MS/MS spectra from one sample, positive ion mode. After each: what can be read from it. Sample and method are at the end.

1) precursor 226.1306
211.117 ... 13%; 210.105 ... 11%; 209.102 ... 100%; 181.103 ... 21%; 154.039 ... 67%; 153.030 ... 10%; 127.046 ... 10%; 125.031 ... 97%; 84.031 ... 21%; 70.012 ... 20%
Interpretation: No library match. Formula: undetermined. Precursor loses NH3 to 209.102. Observed at 0.4 min.

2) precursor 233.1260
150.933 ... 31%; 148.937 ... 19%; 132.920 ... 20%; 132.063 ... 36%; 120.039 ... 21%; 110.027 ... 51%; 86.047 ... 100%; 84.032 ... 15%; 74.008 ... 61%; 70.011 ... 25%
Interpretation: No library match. Formula: undetermined. Observed at 0.6 min.

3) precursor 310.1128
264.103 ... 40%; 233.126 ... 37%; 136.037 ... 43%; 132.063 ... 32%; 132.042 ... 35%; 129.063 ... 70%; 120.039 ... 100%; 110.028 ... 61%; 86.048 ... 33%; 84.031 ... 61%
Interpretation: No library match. Formula: undetermined. Observed at 0.6 min.

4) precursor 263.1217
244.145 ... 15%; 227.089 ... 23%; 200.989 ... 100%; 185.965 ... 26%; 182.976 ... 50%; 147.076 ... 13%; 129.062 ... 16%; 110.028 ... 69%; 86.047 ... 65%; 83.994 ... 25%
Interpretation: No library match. Formula: undetermined. Observed at 1.3 min.

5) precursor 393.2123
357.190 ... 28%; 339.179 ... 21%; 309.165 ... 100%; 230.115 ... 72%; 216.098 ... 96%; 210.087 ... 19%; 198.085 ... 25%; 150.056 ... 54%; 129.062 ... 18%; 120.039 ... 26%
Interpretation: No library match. Formula: undetermined. Precursor loses 2 H2O to 357.190, 3 H2O to 339.179. Observed at 1.5 min.

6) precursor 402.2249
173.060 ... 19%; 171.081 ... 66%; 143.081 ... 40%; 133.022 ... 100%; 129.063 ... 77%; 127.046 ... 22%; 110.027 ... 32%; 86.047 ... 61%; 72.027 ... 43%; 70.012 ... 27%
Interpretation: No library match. Formula: undetermined. Observed at 1.6 min.

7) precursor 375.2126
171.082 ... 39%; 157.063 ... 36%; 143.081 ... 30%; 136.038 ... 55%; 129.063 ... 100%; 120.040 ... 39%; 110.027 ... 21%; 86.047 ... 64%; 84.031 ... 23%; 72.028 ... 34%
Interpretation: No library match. Formula: undetermined. Observed at 1.6 min.

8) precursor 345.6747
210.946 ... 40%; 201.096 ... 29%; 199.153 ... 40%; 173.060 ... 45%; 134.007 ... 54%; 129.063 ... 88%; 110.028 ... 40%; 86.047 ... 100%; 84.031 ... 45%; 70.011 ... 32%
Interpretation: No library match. Formula: undetermined. Observed at 1.7 min.

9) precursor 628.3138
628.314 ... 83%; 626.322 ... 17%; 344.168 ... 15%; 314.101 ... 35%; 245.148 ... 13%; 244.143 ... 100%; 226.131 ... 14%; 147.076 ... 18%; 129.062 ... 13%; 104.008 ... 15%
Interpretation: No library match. Formula: undetermined. Observed at 2.1 min.

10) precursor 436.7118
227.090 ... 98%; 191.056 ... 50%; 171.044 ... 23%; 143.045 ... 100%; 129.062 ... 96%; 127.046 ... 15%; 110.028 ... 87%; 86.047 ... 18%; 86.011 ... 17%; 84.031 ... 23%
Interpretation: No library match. Formula: undetermined. Observed at 2.1 min.

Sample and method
Acquired on: impact HD
Study design: Human gut bacteria were grown anaerobically in diluted BHI supplemented with coffee extract or a chemical mixture to study microbial biotransformation. Cultures of four species are compared with uninoculated medium controls and unsupplemented cultures.
Preparation in this study: Cultures in diluted BHI, anaerobic, 48 h; extracted with 50% methanol-water; UltiMate 3000 UPLC, Kinetex C18 column (50x2.1 mm, 1.7 um), Maxis Impact Q-TOF, ESI positive mode.
Run type: medium control
Treatment: coffee extract
Setting: anaerobic
Time: 48 h
Extract: 50% methanol-water
Medium: diluted BHI
Study: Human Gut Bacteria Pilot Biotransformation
